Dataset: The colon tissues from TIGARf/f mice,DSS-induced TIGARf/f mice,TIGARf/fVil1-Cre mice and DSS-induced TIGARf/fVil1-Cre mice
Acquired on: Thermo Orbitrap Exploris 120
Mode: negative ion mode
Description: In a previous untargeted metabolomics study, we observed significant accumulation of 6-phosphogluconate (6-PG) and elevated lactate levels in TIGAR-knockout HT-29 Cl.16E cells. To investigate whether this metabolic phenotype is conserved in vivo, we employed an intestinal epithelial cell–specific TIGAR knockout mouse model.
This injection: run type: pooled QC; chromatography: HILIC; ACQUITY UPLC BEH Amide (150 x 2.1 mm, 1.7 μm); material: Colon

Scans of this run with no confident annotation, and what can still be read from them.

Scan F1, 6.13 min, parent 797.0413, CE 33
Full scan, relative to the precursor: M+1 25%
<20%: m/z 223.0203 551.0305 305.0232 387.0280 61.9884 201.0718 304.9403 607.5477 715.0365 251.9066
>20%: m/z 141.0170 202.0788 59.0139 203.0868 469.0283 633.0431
Probably not a sample metabolite as such: salt cluster ion, C20H30O20Na9-. Estimated probability 0.65.

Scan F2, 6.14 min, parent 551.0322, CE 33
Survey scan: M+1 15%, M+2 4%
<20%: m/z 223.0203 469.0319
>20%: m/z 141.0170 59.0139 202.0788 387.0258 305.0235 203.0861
Probably not a sample metabolite as such: salt cluster ion, C14H21O14Na6-. Estimated probability 0.60.

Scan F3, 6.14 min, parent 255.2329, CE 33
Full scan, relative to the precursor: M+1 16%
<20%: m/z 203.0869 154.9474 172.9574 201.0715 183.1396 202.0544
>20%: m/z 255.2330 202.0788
C16H31O2-; most likely C16H32O2 as [M-H]-. No structure assigned.

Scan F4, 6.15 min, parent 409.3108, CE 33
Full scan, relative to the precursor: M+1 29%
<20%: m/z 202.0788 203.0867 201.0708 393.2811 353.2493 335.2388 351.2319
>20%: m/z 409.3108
C28H41O2-; most likely C28H42O2 as [M-H]-. No structure assigned.

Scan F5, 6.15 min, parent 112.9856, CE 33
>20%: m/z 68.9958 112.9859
[M-H]- of C2HF3O2; a weak lead is Trifluoroacetic acid, O=C(O)C(F)(F)F or something close to it. Estimated probability 0.52.
Possible structures for C2HF3O2 [M-H]- (probability): Trifluoroacetic acid, O=C(O)C(F)(F)F: 49%; none of these: 51%
Fragment ions: 112.9859: C2F3O2- (precursor); 68.9958: CF3- (loss of CO2)

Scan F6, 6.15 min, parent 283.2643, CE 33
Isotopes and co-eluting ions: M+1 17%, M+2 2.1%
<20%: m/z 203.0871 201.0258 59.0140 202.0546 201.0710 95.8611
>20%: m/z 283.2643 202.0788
C18H35O2-; most likely C18H36O2 as [M-H]-. No structure assigned.

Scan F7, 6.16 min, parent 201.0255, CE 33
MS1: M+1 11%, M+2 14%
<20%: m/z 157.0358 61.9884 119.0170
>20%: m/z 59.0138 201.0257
Formula candidates: C5H13O4S2- 0.23.

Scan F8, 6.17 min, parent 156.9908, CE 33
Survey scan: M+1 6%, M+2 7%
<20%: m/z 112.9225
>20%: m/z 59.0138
Losses from the precursor: H3PO4 to 59.0138. Low-mass fragments fit 59.0138 C2H3O2-.

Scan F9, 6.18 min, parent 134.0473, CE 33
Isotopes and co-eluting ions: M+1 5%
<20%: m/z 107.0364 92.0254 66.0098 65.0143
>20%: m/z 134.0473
[M-H]- of C5H5N5; probably Adenine, Nc1nc[nH]c2ncnc1-2 or a near isomer. Estimated probability 0.75.
Possible structures for C5H5N5 [M-H]- (probability): Adenine, Nc1nc[nH]c2ncnc1-2: 47%; none of these: 53%
Fragment ions: 134.0473: C5H4N5- (precursor); 107.0364: C4H3N4- (loss of HCN); 92.0254: C4H2N3- (loss of CH2N2); 65.0143: C3HN2- (loss of C2H3N3)

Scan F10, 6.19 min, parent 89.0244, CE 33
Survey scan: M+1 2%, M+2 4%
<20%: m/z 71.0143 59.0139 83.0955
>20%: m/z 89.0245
C3H5O3-; most likely C3H6O3 as [M-H]-. No structure assigned. Estimated probability 0.89.
Possible structures for C3H6O3 [M-H]- (probability): 2-(hydroxymethyl)oxiran-2-ol, OCC1(O)CO1: 28%; Glyceraldehyde, O=CC(O)CO: 13%; 3-(hydroxymethyl)oxiran-2-ol, OCC1OC1O: 13%; none of these: 46%
Fragment ions: 89.0245: C3H5O3- (precursor); 71.0143: C3H3O2- (loss of H2O); 59.0139: C2H3O2- (loss of CH2O)

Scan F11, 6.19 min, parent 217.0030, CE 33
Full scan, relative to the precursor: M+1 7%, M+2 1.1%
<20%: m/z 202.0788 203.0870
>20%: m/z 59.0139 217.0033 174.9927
Losses from the precursor: C2H2O to 174.9927. Low-mass fragments fit 59.0139 C2H3O2-. Formula candidates: C4H11O6P2- 0.18.

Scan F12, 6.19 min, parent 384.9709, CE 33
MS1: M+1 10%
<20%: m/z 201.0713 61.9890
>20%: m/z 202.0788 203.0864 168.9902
Formula candidates: C16H11Cl2O5S- 0.18.

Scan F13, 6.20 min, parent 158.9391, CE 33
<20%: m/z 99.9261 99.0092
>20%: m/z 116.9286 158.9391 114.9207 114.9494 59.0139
Reads as inorganic or metal-containing ion. Estimated probability 0.80.

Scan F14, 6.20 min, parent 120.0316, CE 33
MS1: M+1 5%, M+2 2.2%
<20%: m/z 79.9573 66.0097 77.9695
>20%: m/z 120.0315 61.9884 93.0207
Composition C4H2N5-; not identified further.

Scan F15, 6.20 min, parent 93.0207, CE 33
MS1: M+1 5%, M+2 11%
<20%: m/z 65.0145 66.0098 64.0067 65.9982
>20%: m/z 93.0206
C3HN4-; most likely C3H2N4 as [M-H]-. No structure assigned.

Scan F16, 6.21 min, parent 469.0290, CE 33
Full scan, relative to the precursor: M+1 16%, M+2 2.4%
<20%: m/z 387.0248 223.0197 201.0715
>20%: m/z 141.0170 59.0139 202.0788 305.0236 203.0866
Probably not a sample metabolite as such: salt cluster ion, C12H18O12Na5-. A better scan would help confirm this. Estimated probability 0.90.

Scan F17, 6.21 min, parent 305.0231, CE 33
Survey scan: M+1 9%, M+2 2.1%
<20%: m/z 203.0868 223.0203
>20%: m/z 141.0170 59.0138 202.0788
Probably not a sample metabolite as such: salt cluster ion, C8H12O8Na3-. Estimated probability 0.97.

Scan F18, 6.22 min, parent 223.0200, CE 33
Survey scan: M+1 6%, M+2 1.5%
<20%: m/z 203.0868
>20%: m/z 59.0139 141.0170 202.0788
Probably not a sample metabolite as such: salt cluster ion, C6H9O6Na2-. Estimated probability 0.97.

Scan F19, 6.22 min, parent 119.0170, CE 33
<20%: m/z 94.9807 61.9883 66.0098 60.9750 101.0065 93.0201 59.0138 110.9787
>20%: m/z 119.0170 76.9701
Reads as inorganic or metal-containing ion. A better scan would help confirm this. Estimated probability 0.78. The spectrum may be mixed.
